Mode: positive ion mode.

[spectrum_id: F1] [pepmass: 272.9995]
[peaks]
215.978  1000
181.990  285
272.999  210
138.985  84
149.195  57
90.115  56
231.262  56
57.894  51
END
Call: Tentative formulas, best first: C9H9N2O4S2+, score 0.88. The first would be C9H8N2O4S2 as [M+H]+. If C9H9N2O4S2+: assigned ions: 215.978 C7H6NO3S2+, 181.990 C7H4NO3S+. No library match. Observed at 69 s.

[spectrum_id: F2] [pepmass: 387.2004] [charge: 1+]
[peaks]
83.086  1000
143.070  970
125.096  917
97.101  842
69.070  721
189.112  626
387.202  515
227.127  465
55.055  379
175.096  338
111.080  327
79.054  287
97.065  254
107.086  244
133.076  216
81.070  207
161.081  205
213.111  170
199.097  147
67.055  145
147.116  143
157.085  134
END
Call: Ion C19H31O8+, likely [M+H]+ of C19H30O8; structure open. Estimated probability 0.79. Observed at 314 s.
Peaks:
  55.055 = C4H7+
  67.055 = C5H7+
  69.070 = C5H9+
  79.054 = C6H7+
  81.070 = C6H9+
  83.086 = C6H11+
  97.065 = C6H9O+
  97.101 = C7H13+
  107.086 = C8H11+
  111.080 = C7H11O+
  125.096 = C8H13O+
  143.070 = C7H11O3+
  147.116 = C11H15+
  157.085 = C8H13O3+
  161.081 = C7H13O4+
  175.096 = C8H15O4+
  189.112 = C9H17O4+
  199.097 = C10H15O4+
  213.111 = C11H17O4+
  227.127 = C12H19O4+
  387.202 = C19H31O8+ (precursor)

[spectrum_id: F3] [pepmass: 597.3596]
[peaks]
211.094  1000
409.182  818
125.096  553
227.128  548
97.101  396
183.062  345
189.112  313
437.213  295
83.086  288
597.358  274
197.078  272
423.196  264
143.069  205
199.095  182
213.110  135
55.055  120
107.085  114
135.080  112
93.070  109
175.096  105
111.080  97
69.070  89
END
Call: Ion formula probably C30H54NaO10+. A better scan would help confirm this. Estimated probability 0.64. Observed at 315 s.
Peaks:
  55.055 = C4H7+
  69.070 = C5H9+
  83.086 = C6H11+
  93.070 = C7H9+
  97.101 = C7H13+
  107.085 = C8H11+
  111.080 = C7H11O+
  125.096 = C8H13O+
  135.080 = C9H11O+
  143.069 = C7H11O3+
  175.096 = C8H15O4+
  183.062 = C7H12NaO4+
  189.112 = C9H17O4+
  197.078 = C8H14NaO4+
  199.095 = C8H16NaO4+
  211.094 = C9H16NaO4+
  213.110 = C9H18NaO4+
  227.128 = C12H19O4+
  409.182 = C19H30NaO8+
  437.213 = C21H34NaO8+
  597.358 = C30H54NaO10+ (precursor)

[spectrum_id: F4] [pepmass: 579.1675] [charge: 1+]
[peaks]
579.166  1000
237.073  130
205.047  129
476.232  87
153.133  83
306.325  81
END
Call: Ion formula probably C25H32NaO14+. Estimated probability 0.84. Observed at 157 s.
Peaks:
  205.047 = C9H10NaO4+
  237.073 = C10H14NaO5+
  579.166 = C25H32NaO14+ (precursor)

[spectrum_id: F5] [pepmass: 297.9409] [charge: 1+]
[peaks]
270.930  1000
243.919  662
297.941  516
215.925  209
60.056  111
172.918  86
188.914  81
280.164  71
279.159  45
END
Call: Reads as inorganic or metal-containing ion. Estimated probability 0.65. Observed at 152 s.

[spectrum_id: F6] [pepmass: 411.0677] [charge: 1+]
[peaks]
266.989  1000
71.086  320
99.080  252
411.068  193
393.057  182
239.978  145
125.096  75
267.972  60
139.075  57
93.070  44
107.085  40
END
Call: Neutral losses: H2O to 393.057. Low-mass fragments fit 139.075 C8H11O2+, 125.096 C8H13O+, 99.080 C6H11O+, 71.086 C5H11+. Tentative formulas, best first: C17H19N2O6S2+, score 0.47. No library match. Observed at 243 s.

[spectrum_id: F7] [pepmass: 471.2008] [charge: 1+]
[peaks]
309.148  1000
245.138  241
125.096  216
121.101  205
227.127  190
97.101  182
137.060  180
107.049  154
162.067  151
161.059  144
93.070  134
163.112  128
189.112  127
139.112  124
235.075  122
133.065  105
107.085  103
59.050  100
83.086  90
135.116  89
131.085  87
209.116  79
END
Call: Ion formula probably C26H31O8+. A better scan would help confirm this. Estimated probability 0.73. Observed at 254 s.
Peaks:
  59.050 = C3H7O+
  83.086 = C6H11+
  93.070 = C7H9+
  97.101 = C7H13+
  107.049 = C7H7O+
  107.085 = C8H11+
  121.101 = C9H13+
  125.096 = C8H13O+
  131.085 = C10H11+
  133.065 = C9H9O+
  135.116 = C10H15+
  137.060 = C8H9O2+
  139.112 = C9H15O+
  161.059 = C10H9O2+
  162.067 = C10H10O2+•
  163.112 = C11H15O+
  189.112 = C9H17O4+
  209.116 = C12H17O3+
  227.127 = C12H19O4+
  235.075 = C16H11O2+
  245.138 = C12H21O5+
  309.148 = C20H21O3+

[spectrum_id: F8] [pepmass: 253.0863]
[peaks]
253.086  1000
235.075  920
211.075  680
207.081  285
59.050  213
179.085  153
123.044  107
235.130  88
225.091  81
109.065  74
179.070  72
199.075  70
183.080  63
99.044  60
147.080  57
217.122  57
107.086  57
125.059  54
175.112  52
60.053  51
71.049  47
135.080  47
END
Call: Ion C16H13O3+, likely [M+H]+ of C16H12O3; structure open. Estimated probability 0.82. Observed at 176 s.
Peaks:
  71.049 = C4H7O+
  99.044 = C5H7O2+
  123.044 = C7H7O2+
  179.085 = C14H11+ (loss of C2H2O3)
  183.080 = C13H11O+ (loss of C3H2O2)
  199.075 = C13H11O2+ (loss of C3H2O)
  207.081 = C15H11O+ (loss of CH2O2)
  211.075 = C14H11O2+ (loss of C2H2O)
  225.091 = C15H13O2+ (loss of CO)
  235.075 = C16H11O2+ (loss of H2O)
  253.086 = C16H13O3+ (precursor)

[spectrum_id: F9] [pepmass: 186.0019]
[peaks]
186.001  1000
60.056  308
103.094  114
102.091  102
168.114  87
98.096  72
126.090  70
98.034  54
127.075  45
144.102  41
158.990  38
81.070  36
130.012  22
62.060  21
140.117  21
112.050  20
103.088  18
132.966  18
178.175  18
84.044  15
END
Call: Neutral losses: HCN to 158.990. No confident formula. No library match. Observed at 36 s.

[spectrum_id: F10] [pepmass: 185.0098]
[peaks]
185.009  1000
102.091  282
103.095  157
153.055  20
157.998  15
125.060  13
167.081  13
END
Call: No confident formula. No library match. Observed at 36 s.

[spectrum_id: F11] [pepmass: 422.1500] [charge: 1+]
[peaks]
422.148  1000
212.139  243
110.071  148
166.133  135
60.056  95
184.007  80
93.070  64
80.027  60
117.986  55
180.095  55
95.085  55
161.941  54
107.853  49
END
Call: Low-mass fragments fit 166.133 C9H16N3+, 110.071 C5H8N3+, 95.085 C7H11+, 93.070 C7H9+. Often a marker: 110.071 (histidine immonium); isomers are possible. No confident formula. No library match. Observed at 256 s.

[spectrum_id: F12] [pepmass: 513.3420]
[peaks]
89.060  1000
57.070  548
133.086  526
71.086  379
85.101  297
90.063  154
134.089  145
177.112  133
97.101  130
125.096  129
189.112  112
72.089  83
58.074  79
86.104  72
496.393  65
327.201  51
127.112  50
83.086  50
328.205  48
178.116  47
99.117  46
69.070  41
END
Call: Ion formula probably C28H49O8+. Another ion of the same compound would help confirm this. Estimated probability 0.78. Observed at 409 s.
Peaks:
  57.070 = C4H9+
  69.070 = C5H9+
  71.086 = C5H11+
  83.086 = C6H11+
  85.101 = C6H13+
  97.101 = C7H13+
  99.117 = C7H15+
  125.096 = C8H13O+
  127.112 = C8H15O+
  189.112 = C9H17O4+
  327.201 = C14H31O8+

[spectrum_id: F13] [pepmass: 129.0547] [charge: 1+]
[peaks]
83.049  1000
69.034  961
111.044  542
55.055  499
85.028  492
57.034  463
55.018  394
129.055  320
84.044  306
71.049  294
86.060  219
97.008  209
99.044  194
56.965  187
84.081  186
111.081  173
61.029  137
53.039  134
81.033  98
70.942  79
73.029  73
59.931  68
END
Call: Neutral losses: H2O to 111.044, CH2O2 to 83.049, C2H4O2 to 69.034, C2H2O3 to 55.055. Low-mass fragments fit 111.044 C6H7O2+, 99.044 C5H7O2+, 85.028 C4H5O2+, 84.044 C4H6NO+, 83.049 C5H7O+, 81.033 C5H5O+, 73.029 C3H5O2+, 71.049 C4H7O+, 69.034 C4H5O+, 61.029 C2H5O2+, 53.039 C4H5+. Often a marker: 84.044 (glutamate or glutamine fragment); isomers are possible. No confident formula. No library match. Observed at 27 s.

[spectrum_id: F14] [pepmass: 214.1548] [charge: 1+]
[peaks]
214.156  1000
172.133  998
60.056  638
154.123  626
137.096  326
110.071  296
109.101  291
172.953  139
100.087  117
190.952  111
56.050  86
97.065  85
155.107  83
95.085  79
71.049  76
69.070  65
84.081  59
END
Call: Ion C10H20N3O2+, likely [M+H]+ of C10H19N3O2; structure open. Estimated probability 0.83. Observed at 37 s.
Peaks:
  56.050 = C3H6N+
  69.070 = C5H9+
  71.049 = C4H7O+
  84.081 = C5H10N+
  95.085 = C7H11+
  97.065 = C6H9O+
  100.087 = C4H10N3+
  109.101 = C8H13+
  110.071 = C5H8N3+
  137.096 = C9H13O+ (loss of CH7N3O)
  154.123 = C9H16NO+ (loss of CH4N2O)
  155.107 = C9H15O2+ (loss of CH5N3)
  172.133 = C9H18NO2+ (loss of CH2N2)
  214.156 = C10H20N3O2+ (precursor)

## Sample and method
Source given for the study: environmental samples
Acquired on: Q Exactive
Method: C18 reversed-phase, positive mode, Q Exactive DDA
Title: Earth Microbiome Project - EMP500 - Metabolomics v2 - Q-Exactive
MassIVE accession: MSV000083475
